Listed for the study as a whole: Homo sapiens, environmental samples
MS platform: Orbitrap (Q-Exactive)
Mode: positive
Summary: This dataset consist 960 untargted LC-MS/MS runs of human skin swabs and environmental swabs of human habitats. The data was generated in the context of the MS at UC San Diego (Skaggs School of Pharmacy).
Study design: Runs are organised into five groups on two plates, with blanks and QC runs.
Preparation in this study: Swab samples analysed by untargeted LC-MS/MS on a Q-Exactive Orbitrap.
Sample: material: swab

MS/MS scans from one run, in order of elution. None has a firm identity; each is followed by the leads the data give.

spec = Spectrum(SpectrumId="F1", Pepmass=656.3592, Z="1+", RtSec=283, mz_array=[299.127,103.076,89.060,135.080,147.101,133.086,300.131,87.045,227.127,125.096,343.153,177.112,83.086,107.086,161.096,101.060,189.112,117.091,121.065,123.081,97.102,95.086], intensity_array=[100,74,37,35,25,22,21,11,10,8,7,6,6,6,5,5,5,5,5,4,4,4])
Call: Best ion formula, uncertain: C31H55NNaO12+. Another ion of the same compound would help confirm this.
Peaks:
- 83.086 C6H11+
- 87.045 C4H7O2+
- 89.060 C4H9O2+
- 97.102 C7H13+
- 101.060 C5H9O2+
- 103.076 C5H11O2+
- 107.086 C8H11+
- 117.091 C6H13O2+
- 121.065 C8H9O+
- 123.081 C8H11O+
- 125.096 C8H13O+
- 135.080 C9H11O+
- 147.101 C7H15O3+
- 161.096 C11H13O+
- 189.112 C9H17O4+
- 227.127 C12H19O4+
- 299.127 C18H19O4+

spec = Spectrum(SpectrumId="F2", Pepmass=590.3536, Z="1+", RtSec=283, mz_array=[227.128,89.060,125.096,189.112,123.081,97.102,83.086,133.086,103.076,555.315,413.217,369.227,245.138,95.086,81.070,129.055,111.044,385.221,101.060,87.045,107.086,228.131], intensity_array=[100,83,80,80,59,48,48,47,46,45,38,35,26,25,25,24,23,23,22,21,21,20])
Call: Best ion formula, uncertain: C29H52NO11+. This spectrum alone may not be enough to confirm it.
Peaks:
- 81.070 C6H9+
- 83.086 C6H11+
- 87.045 C4H7O2+
- 89.060 C4H9O2+
- 95.086 C7H11+
- 97.102 C7H13+
- 101.060 C5H9O2+
- 103.076 C5H11O2+
- 107.086 C8H11+
- 111.044 C6H7O2+
- 123.081 C8H11O+
- 125.096 C8H13O+
- 129.055 C6H9O3+
- 189.112 C9H17O4+
- 227.128 C12H19O4+
- 245.138 C12H21O5+
- 369.227 C20H33O6+
- 413.217 C21H33O8+

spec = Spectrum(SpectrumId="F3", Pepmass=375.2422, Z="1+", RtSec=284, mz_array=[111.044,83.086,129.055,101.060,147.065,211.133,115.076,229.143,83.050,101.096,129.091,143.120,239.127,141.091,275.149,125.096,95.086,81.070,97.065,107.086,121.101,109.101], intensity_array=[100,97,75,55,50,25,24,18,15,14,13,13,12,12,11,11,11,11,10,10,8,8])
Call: Low-mass fragments fit 141.091 C8H13O2+, 129.091 C7H13O2+, 129.055 C6H9O3+, 125.096 C8H13O+, 121.101 C9H13+, 115.076 C6H11O2+, 111.044 C6H7O2+, 109.101 C8H13+, 107.086 C8H11+, 101.096 C6H13O+, 101.060 C5H9O2+, 97.065 C6H9O+, 95.086 C7H11+, 83.086 C6H11+, 83.050 C5H7O+, 81.070 C6H9+. Ranked ion formulas (unconfirmed): C17H35N4O3S+, score 0.33. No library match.

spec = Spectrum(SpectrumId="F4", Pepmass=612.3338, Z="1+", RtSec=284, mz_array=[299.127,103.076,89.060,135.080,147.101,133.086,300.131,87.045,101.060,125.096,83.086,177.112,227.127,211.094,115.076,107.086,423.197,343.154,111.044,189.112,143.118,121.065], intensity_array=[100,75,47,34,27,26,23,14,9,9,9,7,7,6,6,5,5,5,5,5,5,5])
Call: Low-mass fragments fit 147.101 C7H15O3+, 135.080 C9H11O+, 125.096 C8H13O+, 115.076 C6H11O2+, 111.044 C6H7O2+, 107.086 C8H11+, 103.076 C5H11O2+, 101.060 C5H9O2+, 89.060 C4H9O2+, 87.045 C4H7O2+, 83.086 C6H11+. Commonly read as 89.060 (polyethylene glycol unit), though other structures fit. No confident formula. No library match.

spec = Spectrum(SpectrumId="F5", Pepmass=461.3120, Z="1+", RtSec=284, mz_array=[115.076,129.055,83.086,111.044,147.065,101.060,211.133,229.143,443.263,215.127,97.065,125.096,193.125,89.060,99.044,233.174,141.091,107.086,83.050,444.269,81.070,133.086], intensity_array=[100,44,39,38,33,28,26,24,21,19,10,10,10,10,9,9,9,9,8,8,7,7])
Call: Low-mass fragments fit 141.091 C8H13O2+, 129.055 C6H9O3+, 125.096 C8H13O+, 115.076 C6H11O2+, 111.044 C6H7O2+, 107.086 C8H11+, 101.060 C5H9O2+, 99.044 C5H7O2+, 97.065 C6H9O+, 89.060 C4H9O2+, 83.086 C6H11+, 83.050 C5H7O+, 81.070 C6H9+. Ranked ion formulas (unconfirmed): C25H41N4O4+, score 0.32. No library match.

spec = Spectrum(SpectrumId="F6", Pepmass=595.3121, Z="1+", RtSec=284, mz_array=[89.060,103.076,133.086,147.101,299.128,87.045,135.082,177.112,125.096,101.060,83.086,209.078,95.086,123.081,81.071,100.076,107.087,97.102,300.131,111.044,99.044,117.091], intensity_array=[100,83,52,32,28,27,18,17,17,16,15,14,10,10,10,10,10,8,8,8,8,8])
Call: Best ion formula, uncertain: C31H47O11+. This scan alone may not settle the call.
Peaks:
- 83.086 C6H11+
- 87.045 C4H7O2+
- 89.060 C4H9O2+
- 95.086 C7H11+
- 97.102 C7H13+
- 99.044 C5H7O2+
- 101.060 C5H9O2+
- 103.076 C5H11O2+
- 111.044 C6H7O2+
- 117.091 C6H13O2+
- 123.081 C8H11O+
- 125.096 C8H13O+
- 147.101 C7H15O3+
- 299.128 C18H19O4+

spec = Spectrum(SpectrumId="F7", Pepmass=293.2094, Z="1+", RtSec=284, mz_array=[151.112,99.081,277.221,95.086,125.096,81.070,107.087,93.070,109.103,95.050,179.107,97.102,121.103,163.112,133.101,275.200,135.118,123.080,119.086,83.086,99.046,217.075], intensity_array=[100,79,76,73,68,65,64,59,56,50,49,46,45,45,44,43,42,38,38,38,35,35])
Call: Mass differences fit H2O to 275.200. Low-mass fragments fit 163.112 C11H15O+, 151.112 C10H15O+, 125.096 C8H13O+, 123.080 C8H11O+, 119.086 C9H11+, 99.081 C6H11O+, 97.102 C7H13+, 95.086 C7H11+, 93.070 C7H9+, 83.086 C6H11+, 81.070 C6H9+. No confident formula. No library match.

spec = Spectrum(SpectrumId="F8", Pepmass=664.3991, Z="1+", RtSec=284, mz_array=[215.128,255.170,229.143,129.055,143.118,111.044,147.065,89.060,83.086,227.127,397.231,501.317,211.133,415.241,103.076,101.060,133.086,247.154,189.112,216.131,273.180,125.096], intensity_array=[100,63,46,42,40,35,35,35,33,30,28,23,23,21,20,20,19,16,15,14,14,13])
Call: Low-mass fragments fit 143.118 C7H15N2O+, 129.055 C6H9O3+, 125.096 C8H13O+, 111.044 C6H7O2+, 103.076 C5H11O2+, 101.060 C5H9O2+, 89.060 C4H9O2+, 83.086 C6H11+. Commonly read as 89.060 (polyethylene glycol unit), though other structures fit. No confident formula. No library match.

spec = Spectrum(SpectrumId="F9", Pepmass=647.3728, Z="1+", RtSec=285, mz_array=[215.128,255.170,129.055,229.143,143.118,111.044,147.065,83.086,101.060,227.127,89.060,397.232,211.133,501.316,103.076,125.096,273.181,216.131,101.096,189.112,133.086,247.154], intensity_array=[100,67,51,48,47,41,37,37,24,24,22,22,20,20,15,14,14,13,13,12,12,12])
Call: Best ion formula, uncertain: C31H55N2O12+. Another ion of the same compound would help confirm this.
Peaks:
- 83.086 C6H11+
- 89.060 C4H9O2+
- 101.060 C5H9O2+
- 101.096 C6H13O+
- 103.076 C5H11O2+
- 111.044 C6H7O2+
- 125.096 C8H13O+
- 129.055 C6H9O3+
- 143.118 C7H15N2O+
- 147.065 C6H11O4+
- 189.112 C9H17O4+
- 211.133 C12H19O3+
- 215.128 C11H19O4+
- 227.127 C12H19O4+
- 229.143 C12H21O4+
- 247.154 C12H23O5+
- 255.170 C13H23N2O3+
- 273.181 C13H25N2O4+
- 501.316 C25H45N2O8+

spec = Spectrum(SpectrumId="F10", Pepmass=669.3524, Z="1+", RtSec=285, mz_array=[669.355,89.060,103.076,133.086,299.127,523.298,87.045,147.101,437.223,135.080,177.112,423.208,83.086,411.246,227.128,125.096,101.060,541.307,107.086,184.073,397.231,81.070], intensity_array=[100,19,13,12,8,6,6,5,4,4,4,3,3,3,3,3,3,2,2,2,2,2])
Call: Low-mass fragments fit 147.101 C7H15O3+, 135.080 C9H11O+, 125.096 C8H13O+, 107.086 C8H11+, 103.076 C5H11O2+, 101.060 C5H9O2+, 89.060 C4H9O2+, 87.045 C4H7O2+, 83.086 C6H11+, 81.070 C6H9+. Commonly read as 89.060 (polyethylene glycol unit), though other structures fit. Ranked ion formulas (unconfirmed): C36H55NaO8P+, score 0.11. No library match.

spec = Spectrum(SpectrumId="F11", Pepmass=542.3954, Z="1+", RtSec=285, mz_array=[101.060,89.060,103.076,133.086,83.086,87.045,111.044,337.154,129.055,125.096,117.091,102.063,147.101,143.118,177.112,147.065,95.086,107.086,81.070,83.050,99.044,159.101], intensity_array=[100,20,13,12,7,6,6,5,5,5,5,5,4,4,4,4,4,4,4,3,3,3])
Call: Low-mass fragments fit 129.055 C6H9O3+, 125.096 C8H13O+, 117.091 C6H13O2+, 111.044 C6H7O2+, 103.076 C5H11O2+, 101.060 C5H9O2+, 89.060 C4H9O2+, 87.045 C4H7O2+, 83.086 C6H11+. Commonly read as 89.060 (polyethylene glycol unit), though other structures fit. No confident formula. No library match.

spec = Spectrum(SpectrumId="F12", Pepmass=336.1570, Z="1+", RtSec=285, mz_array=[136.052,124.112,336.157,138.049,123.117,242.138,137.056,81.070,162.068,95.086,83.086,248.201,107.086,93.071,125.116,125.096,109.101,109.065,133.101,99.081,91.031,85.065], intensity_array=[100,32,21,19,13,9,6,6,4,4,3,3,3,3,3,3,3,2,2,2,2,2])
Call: Low-mass fragments fit 124.112 C8H14N+, 123.117 C9H15+, 81.070 C6H9+. Ranked ion formulas (unconfirmed): C14H27NO6P+, score 0.46. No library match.

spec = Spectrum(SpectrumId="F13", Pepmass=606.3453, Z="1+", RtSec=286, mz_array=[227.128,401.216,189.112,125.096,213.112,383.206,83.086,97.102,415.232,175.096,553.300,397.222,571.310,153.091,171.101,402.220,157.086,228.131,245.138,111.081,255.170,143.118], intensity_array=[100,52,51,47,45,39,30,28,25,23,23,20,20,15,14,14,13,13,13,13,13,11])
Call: Best ion formula, uncertain: C29H52NO12+.
Peaks:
- 83.086 C6H11+
- 97.102 C7H13+
- 111.081 C7H11O+
- 125.096 C8H13O+
- 153.091 C9H13O2+
- 157.086 C8H13O3+
- 171.101 C9H15O3+
- 175.096 C8H15O4+
- 189.112 C9H17O4+
- 213.112 C11H17O4+
- 227.128 C12H19O4+
- 383.206 C20H31O7+
- 397.222 C21H33O7+
- 401.216 C20H33O8+
- 415.232 C21H35O8+
- 553.300 C29H45O10+ (2 H2O + NH3 lost)
- 571.310 C29H47O11+ (H2O + NH3 lost)

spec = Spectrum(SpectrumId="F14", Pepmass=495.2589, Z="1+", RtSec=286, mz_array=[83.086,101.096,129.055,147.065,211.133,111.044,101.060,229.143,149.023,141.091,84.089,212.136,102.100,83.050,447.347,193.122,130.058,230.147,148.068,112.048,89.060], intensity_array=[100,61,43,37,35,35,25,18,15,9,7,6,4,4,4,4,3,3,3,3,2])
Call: Best ion formula, uncertain: C26H39O9+. Another ion of the same compound would help confirm this.
Peaks:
- 83.086 C6H11+
- 101.060 C5H9O2+
- 101.096 C6H13O+
- 111.044 C6H7O2+
- 129.055 C6H9O3+
- 141.091 C8H13O2+
- 147.065 C6H11O4+
- 149.023 C8H5O3+
- 211.133 C12H19O3+
- 229.143 C12H21O4+

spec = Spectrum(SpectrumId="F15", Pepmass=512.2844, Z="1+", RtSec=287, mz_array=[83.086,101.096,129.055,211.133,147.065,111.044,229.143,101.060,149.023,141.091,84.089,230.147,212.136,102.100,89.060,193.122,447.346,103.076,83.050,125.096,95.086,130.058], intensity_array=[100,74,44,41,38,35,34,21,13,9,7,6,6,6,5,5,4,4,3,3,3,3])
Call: Ion C26H42NO9+, likely [M+NH4]+ of C26H38O9; structure open.
Peaks:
- 83.086 C6H11+
- 89.060 C4H9O2+
- 101.060 C5H9O2+
- 101.096 C6H13O+
- 111.044 C6H7O2+
- 129.055 C6H9O3+
- 141.091 C8H13O2+
- 147.065 C6H11O4+
- 149.023 C8H5O3+
- 193.122 C12H17O2+
- 211.133 C12H19O3+
- 229.143 C12H21O4+

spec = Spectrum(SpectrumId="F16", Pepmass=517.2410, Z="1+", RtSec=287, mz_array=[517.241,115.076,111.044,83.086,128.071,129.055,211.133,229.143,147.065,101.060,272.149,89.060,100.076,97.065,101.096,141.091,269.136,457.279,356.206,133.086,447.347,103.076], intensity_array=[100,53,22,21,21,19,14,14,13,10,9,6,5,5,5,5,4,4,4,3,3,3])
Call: Ion C26H38NaO9+, likely [M+Na]+ of C26H38O9; structure open. Another ion of the same compound would help confirm this.
Peaks:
- 83.086 C6H11+
- 89.060 C4H9O2+
- 97.065 C6H9O+
- 101.060 C5H9O2+
- 101.096 C6H13O+
- 103.076 C5H11O2+
- 111.044 C6H7O2+
- 115.076 C6H11O2+
- 129.055 C6H9O3+
- 141.091 C8H13O2+
- 147.065 C6H11O4+
- 211.133 C12H19O3+
- 229.143 C12H21O4+
- 269.136 C12H22NaO5+
- 517.241 C26H38NaO9+ (precursor)

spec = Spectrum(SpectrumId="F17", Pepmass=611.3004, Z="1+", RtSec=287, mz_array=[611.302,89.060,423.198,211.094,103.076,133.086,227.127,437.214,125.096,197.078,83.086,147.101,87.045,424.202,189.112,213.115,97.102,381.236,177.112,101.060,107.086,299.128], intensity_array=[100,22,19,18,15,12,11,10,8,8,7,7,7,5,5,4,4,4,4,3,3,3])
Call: Best ion formula, uncertain: C29H48NaO12+.
Peaks:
- 83.086 C6H11+
- 87.045 C4H7O2+
- 89.060 C4H9O2+
- 97.102 C7H13+
- 101.060 C5H9O2+
- 103.076 C5H11O2+
- 107.086 C8H11+
- 125.096 C8H13O+
- 147.101 C7H15O3+
- 189.112 C9H17O4+
- 197.078 C8H14NaO4+
- 211.094 C9H16NaO4+
- 227.127 C12H19O4+
- 299.128 C18H19O4+
- 611.302 C29H48NaO12+ (precursor)

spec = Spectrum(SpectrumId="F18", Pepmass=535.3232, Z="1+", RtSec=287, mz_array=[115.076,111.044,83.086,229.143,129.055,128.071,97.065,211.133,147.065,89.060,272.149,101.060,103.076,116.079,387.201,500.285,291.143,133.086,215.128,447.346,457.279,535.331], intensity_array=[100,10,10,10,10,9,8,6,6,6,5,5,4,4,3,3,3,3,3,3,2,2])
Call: Low-mass fragments fit 129.055 C6H9O3+, 128.071 C6H10NO2+, 115.076 C6H11O2+, 111.044 C6H7O2+, 97.065 C6H9O+, 89.060 C4H9O2+, 83.086 C6H11+. No confident formula. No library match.

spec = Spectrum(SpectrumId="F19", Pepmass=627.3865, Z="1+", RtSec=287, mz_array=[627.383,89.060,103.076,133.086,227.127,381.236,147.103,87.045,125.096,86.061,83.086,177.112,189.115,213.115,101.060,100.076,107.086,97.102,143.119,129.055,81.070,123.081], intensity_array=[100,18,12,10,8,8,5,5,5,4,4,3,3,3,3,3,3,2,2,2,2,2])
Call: Low-mass fragments fit 129.055 C6H9O3+, 125.096 C8H13O+, 123.081 C8H11O+, 107.086 C8H11+, 103.076 C5H11O2+, 101.060 C5H9O2+, 100.076 C5H10NO+, 97.102 C7H13+, 89.060 C4H9O2+, 87.045 C4H7O2+, 86.061 C4H8NO+, 83.086 C6H11+, 81.070 C6H9+. Commonly read as 89.060 (polyethylene glycol unit), though other structures fit. No confident formula. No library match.

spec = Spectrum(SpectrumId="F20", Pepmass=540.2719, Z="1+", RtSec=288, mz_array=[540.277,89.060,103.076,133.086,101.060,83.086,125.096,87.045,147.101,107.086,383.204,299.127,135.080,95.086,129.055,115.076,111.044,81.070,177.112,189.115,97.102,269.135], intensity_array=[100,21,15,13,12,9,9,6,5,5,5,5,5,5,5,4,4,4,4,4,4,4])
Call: Best ion formula, uncertain: C26H42N3O7S+. This spectrum alone may not be enough to confirm it.
Peaks:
- 81.070 C6H9+
- 83.086 C6H11+
- 87.045 C4H7O2+
- 95.086 C7H11+
- 97.102 C7H13+
- 101.060 C5H9O2+
- 103.076 C5H11O2+
- 107.086 C8H11+
- 111.044 C6H7O2+
- 115.076 C6H11O2+
- 125.096 C8H13O+
- 129.055 C6H9O3+
- 135.080 C9H11O+
- 147.101 C7H15O3+
- 189.115 C12H15NO+•
- 269.135 C9H21N2O7+
- 299.127 C10H23N2O6S+
- 383.204 C24H31O2S+
- 540.277 C26H42N3O7S+ (precursor)

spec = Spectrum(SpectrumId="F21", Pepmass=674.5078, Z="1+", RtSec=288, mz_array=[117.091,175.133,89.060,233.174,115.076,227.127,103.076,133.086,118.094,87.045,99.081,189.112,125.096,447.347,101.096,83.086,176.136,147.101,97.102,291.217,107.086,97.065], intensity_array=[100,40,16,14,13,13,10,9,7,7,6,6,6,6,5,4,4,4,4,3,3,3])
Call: [M+NH4]+ of C33H68O12; best candidate, uncertain: PPG (11), CC(O)COC(C)COC(C)COC(C)COC(C)COC(C)COC(C)COC(C)COC(C)COC(C)COC(C)CO. Class: Organooxygen compounds.
Ranked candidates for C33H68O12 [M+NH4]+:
- PPG (11), CC(O)COC(C)COC(C)COC(C)COC(C)COC(C)COC(C)COC(C)COC(C)COC(C)COC(C)CO, p=51%
- not listed, p=49%
Peaks:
- 83.086 C6H11+
- 87.045 C4H7O2+
- 89.060 C4H9O2+
- 99.081 C6H11O+
- 101.096 C6H13O+
- 103.076 C5H11O2+
- 115.076 C6H11O2+
- 117.091 C6H13O2+
- 125.096 C8H13O+
- 175.133 C9H19O3+
- 189.112 C9H17O4+
- 227.127 C12H19O4+
- 233.174 C12H25O4+

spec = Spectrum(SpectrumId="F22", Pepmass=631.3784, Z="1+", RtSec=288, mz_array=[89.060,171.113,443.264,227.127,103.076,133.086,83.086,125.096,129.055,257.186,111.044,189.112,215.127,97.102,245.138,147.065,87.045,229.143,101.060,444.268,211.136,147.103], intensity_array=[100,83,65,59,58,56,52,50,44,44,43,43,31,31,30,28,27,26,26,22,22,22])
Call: Low-mass fragments fit 171.113 C8H15N2O2+, 129.055 C6H9O3+, 125.096 C8H13O+, 111.044 C6H7O2+, 103.076 C5H11O2+, 101.060 C5H9O2+, 97.102 C7H13+, 89.060 C4H9O2+, 87.045 C4H7O2+, 83.086 C6H11+. Commonly read as 89.060 (polyethylene glycol unit), though other structures fit. No confident formula. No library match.
